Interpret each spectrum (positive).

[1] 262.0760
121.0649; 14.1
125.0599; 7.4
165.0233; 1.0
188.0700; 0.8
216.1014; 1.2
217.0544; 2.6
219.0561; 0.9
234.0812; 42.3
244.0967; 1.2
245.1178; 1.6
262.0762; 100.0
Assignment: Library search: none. Candidate ion formulas, none certain: C12H18Cl2NO+ (58% of fragment height). Losses from the precursor: CO to 234.0812. Fragments with one fitting formula: 125.0599 C7H9O2+, 121.0649 C8H9O+. RT = 6.0 min

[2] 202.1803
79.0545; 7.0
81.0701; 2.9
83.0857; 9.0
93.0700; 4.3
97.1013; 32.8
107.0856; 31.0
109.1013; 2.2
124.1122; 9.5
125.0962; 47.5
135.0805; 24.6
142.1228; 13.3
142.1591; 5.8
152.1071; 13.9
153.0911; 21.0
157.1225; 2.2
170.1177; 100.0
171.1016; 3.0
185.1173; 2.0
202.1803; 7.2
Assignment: The ion is C11H24NO2+. Much of the strong signal is not assigned to this ion. RT = 5.5 min

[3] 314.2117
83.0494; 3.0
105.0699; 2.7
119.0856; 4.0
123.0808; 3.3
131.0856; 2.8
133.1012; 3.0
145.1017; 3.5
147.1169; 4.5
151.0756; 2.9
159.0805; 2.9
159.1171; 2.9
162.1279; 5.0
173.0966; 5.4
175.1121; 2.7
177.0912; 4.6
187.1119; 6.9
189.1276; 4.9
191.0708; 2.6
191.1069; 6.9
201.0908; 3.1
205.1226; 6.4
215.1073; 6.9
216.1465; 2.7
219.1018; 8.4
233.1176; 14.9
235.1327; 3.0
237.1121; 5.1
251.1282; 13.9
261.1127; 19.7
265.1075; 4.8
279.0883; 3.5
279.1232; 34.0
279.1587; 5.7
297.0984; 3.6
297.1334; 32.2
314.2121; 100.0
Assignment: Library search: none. No confident formula. Fragments with one fitting formula: 162.1279 C11H16N+, 159.1171 C12H15+, 151.0756 C9H11O2+, 147.1169 C11H15+, 145.1017 C11H13+, 133.1012 C10H13+, 131.0856 C10H11+, 123.0808 C8H11O+, 119.0856 C9H11+, 105.0699 C8H9+, 83.0494 C5H7O+. RT = 5.0 min

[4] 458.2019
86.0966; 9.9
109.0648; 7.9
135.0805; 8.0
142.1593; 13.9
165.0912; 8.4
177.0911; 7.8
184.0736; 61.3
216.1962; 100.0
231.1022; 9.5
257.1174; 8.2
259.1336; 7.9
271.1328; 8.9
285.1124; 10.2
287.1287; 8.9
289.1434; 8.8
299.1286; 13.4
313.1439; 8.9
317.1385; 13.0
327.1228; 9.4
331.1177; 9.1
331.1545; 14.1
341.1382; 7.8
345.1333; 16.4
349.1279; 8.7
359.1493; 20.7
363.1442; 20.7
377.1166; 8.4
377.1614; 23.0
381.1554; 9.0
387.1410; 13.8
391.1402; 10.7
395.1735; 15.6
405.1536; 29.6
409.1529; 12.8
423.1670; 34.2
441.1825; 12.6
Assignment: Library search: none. No confident formula. Fragments with one fitting formula: 165.0912 C10H13O2+, 142.1593 C9H20N+, 135.0805 C9H11O+, 109.0648 C7H9O+, 86.0966 C5H12N+. RT = 5.4 min

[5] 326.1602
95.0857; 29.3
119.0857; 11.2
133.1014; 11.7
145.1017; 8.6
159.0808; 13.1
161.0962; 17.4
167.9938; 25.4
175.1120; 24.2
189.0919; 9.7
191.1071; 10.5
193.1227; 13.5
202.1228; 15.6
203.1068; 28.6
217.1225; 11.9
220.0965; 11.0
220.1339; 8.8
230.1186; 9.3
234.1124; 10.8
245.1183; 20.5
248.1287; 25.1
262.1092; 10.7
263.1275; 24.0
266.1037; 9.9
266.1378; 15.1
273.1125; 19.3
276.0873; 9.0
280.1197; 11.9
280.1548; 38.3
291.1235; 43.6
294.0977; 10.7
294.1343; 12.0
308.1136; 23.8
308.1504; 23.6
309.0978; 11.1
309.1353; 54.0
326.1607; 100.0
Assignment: The ion is C16H24NO6+. (p = 1.00). RT = 4.3 min.
Peaks:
  326.1607 precursor
  308.1504 C16H22NO5+ (loss of H2O)
  294.1343 C15H20NO5+ (loss of CH4O)
  291.1235 C16H19O5+ (loss of H2O + NH3)
  280.1548 C15H22NO4+ (loss of CH2O2)
  273.1125 C16H17O4+ (loss of 2 H2O + NH3)
  263.1275 C15H19O4+ (loss of CH5NO2)
  248.1287 C14H18NO3+ (loss of C2H6O3)
  245.1183 C15H17O3+ (loss of CH7NO3)
  234.1124 C13H16NO3+ (loss of C3H8O3)
  230.1186 C14H16NO2+ (loss of C2H8O4)
  220.1339 C13H18NO2+
  220.0965 C12H14NO3+
  217.1225 C14H17O2+
  203.1068 C13H15O2+
  202.1228 C13H16NO+
  193.1227 C12H17O2+
  191.1071 C12H15O2+
  189.0919 C12H13O2+
  175.1120 C12H15O+
  161.0962 C11H13O+
  159.0808 C11H11O+
  145.1017 C11H13+
  133.1014 C10H13+
  119.0857 C9H11+
  95.0857 C7H11+

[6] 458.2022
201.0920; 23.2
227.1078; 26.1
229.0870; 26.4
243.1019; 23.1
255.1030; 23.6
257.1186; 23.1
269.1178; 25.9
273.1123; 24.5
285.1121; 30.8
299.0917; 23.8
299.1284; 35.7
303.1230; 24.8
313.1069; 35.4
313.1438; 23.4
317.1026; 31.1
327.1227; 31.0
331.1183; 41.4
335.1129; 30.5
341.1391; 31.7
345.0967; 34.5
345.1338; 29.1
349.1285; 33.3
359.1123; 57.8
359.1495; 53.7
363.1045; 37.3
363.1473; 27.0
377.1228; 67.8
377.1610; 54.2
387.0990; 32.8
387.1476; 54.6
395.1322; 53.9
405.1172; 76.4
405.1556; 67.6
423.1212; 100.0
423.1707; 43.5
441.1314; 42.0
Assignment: Likely formula C21H28O10 ([M+NH4]+, ion C21H32NO10+). (p = 0.96). RT = 4.1 min.
Peaks:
  405.1556 C21H25O8+ (loss of 2 H2O + NH3)
  377.1610 C20H25O7+ (loss of CH7NO3)
  377.1228 C19H21O8+ (loss of C2H11NO2)
  359.1495 C20H23O6+ (loss of CH9NO4)
  359.1123 C19H19O7+ (loss of C2H13NO3)
  349.1285 C18H21O7+
  345.1338 C19H21O6+
  345.0967 C18H17O7+
  341.1391 C20H21O5+
  331.1183 C18H19O6+
  327.1227 C19H19O5+
  313.1438 C19H21O4+
  313.1069 C18H17O5+
  299.1284 C18H19O4+
  243.1019 C15H15O3+
  229.0870 C14H13O3+
  227.1078 C15H15O2+
  201.0920 C13H13O2+

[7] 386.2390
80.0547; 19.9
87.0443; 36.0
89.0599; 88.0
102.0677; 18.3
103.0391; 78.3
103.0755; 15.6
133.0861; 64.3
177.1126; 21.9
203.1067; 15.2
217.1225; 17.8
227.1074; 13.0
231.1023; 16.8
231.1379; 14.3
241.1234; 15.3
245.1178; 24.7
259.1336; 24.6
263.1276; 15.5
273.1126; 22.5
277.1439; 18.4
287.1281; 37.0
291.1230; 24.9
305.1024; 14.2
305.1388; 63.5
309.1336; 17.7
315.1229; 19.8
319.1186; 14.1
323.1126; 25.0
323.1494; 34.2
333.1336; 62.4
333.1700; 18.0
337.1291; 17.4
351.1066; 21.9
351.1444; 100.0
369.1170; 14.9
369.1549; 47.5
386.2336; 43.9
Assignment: Likely formula C16H32O9 ([M+NH4]+, ion C16H36NO9+). Much of the strong signal is not assigned to this ion. RT = 4.9 min

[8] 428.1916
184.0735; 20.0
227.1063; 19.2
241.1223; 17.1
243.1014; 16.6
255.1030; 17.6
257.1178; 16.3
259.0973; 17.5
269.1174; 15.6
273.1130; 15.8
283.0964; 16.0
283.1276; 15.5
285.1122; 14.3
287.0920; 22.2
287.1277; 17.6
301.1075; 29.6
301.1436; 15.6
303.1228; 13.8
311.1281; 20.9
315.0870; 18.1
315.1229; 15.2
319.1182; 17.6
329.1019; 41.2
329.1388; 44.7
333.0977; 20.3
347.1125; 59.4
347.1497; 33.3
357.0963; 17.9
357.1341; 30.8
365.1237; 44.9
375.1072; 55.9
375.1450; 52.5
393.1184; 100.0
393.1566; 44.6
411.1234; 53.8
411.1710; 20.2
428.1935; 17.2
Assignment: Likely formula C20H26O9 ([M+NH4]+, ion C20H30NO9+). (p = 0.96). RT = 3.6 min.
Peaks:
  428.1935 precursor
  375.1450 C20H23O7+ (loss of 2 H2O + NH3)
  365.1237 C18H21O8+ (loss of C2H9NO)
  357.1341 C20H21O6+ (loss of H9NO3)
  347.1497 C19H23O6+ (loss of CH7NO3)
  347.1125 C18H19O7+ (loss of C2H11NO2)
  333.0977 C17H17O7+ (loss of C3H13NO2)
  329.1388 C19H21O5+ (loss of CH9NO4)
  329.1019 C18H17O6+ (loss of C2H13NO3)
  319.1182 C17H19O6+
  315.1229 C18H19O5+
  315.0870 C17H15O6+
  311.1281 C19H19O4+
  303.1228 C17H19O5+
  301.1436 C18H21O4+
  301.1075 C17H17O5+
  287.1277 C17H19O4+
  285.1122 C17H17O4+
  283.0964 C17H15O4+
  269.1174 C17H17O3+
  227.1063 C15H15O2+
  184.0735 C9H12O4+•

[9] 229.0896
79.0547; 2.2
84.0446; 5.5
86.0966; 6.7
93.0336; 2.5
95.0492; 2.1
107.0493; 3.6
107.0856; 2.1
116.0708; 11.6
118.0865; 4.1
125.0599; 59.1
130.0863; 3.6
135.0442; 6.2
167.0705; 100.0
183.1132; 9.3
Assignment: Tentative composition C11H17O3S+. This spectrum alone may not be enough to confirm it. (p = 0.74). RT = 2.5 min.
Peaks:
  167.0705 C9H11O3+ (loss of C2H6S)
  135.0442 C8H7O2+ (loss of C3H10OS)
  125.0599 C7H9O2+

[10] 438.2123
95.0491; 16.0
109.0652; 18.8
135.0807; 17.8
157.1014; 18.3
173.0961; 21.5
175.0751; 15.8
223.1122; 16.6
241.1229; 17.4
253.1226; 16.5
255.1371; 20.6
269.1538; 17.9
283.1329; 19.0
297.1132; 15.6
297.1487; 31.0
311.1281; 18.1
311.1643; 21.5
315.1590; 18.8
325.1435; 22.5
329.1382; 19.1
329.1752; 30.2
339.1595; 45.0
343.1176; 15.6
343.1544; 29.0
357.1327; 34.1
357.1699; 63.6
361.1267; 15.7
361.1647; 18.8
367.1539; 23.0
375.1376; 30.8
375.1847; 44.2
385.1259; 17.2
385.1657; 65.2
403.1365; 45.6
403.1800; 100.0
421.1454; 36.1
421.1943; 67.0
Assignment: Likely formula C22H28O8 ([M+NH4]+, ion C22H32NO8+). (p = 0.94). RT = 5.8 min.
Peaks:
  385.1657 C22H25O6+ (loss of 2 H2O + NH3)
  367.1539 C22H23O5+ (loss of H9NO3)
  361.1647 C20H25O6+ (loss of C2H7NO2)
  357.1699 C21H25O5+ (loss of CH7NO3)
  357.1327 C20H21O6+ (loss of C2H11NO2)
  343.1544 C20H23O5+ (loss of C2H9NO3)
  343.1176 C19H19O6+ (loss of C3H13NO2)
  339.1595 C21H23O4+ (loss of CH9NO4)
  329.1752 C20H25O4+
  329.1382 C19H21O5+
  325.1435 C20H21O4+
  315.1590 C19H23O4+
  311.1643 C20H23O3+
  311.1281 C19H19O4+
  297.1487 C19H21O3+
  269.1538 C18H21O2+
  241.1229 C16H17O2+
  223.1122 C16H15O+
  175.0751 C11H11O2+
  173.0961 C12H13O+
  157.1014 C12H13+
  135.0807 C9H11O+
  109.0652 C7H9O+
  95.0491 C6H7O+

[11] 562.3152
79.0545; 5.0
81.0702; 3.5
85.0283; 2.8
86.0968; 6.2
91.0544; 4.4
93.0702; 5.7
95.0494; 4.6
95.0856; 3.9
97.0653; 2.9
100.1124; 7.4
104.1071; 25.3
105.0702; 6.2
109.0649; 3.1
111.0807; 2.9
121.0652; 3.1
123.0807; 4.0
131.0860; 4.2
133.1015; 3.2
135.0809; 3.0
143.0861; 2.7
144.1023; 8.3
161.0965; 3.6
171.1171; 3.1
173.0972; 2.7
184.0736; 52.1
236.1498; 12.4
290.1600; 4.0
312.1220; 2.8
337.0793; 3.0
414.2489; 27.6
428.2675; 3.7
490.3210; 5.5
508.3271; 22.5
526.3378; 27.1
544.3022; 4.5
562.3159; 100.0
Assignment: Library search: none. No confident formula. Losses from the precursor: HCl to 526.3378. Fragments with one fitting formula: 171.1171 C13H15+, 144.1023 C7H14NO2+, 143.0861 C11H11+, 135.0809 C9H11O+, 133.1015 C10H13+, 131.0860 C10H11+, 123.0807 C8H11O+, 121.0652 C8H9O+, 111.0807 C7H11O+, 109.0649 C7H9O+, 105.0702 C8H9+, 104.1071 C5H14NO+, 100.1124 C6H14N+, 97.0653 C6H9O+, 95.0856 C7H11+, 95.0494 C6H7O+, 93.0702 C7H9+, 91.0544 C7H7+, 86.0968 C5H12N+, 85.0283 C4H5O2+, 81.0702 C6H9+, 79.0545 C6H7+. Commonly read as 104.1071 (choline), though other structures fit. RT = 7.3 min

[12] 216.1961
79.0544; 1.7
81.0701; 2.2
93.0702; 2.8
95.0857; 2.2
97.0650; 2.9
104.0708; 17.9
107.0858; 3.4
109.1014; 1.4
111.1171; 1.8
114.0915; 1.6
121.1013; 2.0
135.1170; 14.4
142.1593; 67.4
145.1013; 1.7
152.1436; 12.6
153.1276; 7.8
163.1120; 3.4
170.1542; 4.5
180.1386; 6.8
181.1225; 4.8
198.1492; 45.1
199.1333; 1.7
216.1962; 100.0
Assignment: Likely formula C12H25NO2 ([M+H]+, ion C12H26NO2+). This scan alone may not settle the call. (p = 0.89). RT = 5.6 min.
Peaks:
  216.1962 precursor
  170.1542 C10H20NO+ (loss of C2H6O)
  153.1276 C10H17O+ (loss of C2H9NO)
  152.1436 C10H18N+ (loss of C2H8O2)
  142.1593 C9H20N+ (loss of C3H6O2)
  135.1170 C10H15+ (loss of C2H11NO2)
  107.0858 C8H11+
  104.0708 C4H10NO2+
  97.0650 C6H9O+
  93.0702 C7H9+

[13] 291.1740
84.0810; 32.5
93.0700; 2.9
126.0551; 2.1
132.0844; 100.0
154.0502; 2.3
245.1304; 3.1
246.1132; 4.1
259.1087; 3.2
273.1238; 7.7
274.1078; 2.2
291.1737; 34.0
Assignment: Likely formula C13H26N2O3S ([M+H]+, ion C13H27N2O3S+). Class: Carboxylic acids and derivatives. This scan alone may not settle the call. (p = 0.92). RT = 3.4 min.
Peaks:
  291.1737 precursor
  132.0844 C6H14NS+
  84.0810 C5H10N+

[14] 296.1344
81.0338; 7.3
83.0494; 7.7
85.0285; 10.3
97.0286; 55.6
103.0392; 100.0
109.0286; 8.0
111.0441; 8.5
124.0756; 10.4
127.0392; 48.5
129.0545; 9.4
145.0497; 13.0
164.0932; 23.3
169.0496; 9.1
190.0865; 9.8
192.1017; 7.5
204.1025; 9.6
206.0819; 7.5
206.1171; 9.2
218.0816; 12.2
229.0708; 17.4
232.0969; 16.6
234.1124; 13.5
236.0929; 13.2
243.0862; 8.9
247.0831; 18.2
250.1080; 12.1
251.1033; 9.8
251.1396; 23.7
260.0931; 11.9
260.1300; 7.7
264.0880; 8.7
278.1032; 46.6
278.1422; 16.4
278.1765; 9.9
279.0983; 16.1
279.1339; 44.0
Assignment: The ion is C11H22NO8+. This scan alone may not settle the call. RT = 2.4 min

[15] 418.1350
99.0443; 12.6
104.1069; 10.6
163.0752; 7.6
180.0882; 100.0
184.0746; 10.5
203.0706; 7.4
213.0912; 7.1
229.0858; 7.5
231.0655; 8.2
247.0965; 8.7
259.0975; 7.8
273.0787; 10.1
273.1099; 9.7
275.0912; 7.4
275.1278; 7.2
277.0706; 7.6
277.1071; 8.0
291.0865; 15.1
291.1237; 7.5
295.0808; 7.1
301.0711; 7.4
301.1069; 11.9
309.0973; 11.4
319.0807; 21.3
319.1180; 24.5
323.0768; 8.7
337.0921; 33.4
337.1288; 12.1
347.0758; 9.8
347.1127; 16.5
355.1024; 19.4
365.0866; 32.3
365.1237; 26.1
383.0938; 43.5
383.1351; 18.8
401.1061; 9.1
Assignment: Tentative composition C17H24NO11+. RT = 2.5 min

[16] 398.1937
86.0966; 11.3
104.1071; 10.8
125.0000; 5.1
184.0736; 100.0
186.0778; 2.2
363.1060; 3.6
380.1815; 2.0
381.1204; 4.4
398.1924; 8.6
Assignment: Likely formula C16H32NO8P ([M+H]+, ion C16H33NO8P+). Class: Glycerophospholipids. (p = 0.79). RT = 2.7 min.
Peaks:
  398.1924 precursor
  184.0736 C5H15NO4P+
  125.0000 C2H6O4P+
  104.1071 C5H14NO+
  86.0966 C5H12N+
Chance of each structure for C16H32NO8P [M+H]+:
  CCCC(=O)OCC(COP(=O)([O-])OCC[N+](C)(C)C)OC(=O)CCC: 0.16
  CCCCCC(=O)OCC(COP(=O)([O-])OCC[N+](C)(C)C)OC(C)=O: 0.07
  something else: 0.77

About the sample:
Source given for the study: Ocean Environmental Samples
Mass spectrometer: Q Exactive
This injection: method: Q Exactive
Title: 220420 EcoHABMBARI0421 EnvMetabOrbi
Tags: Ocean
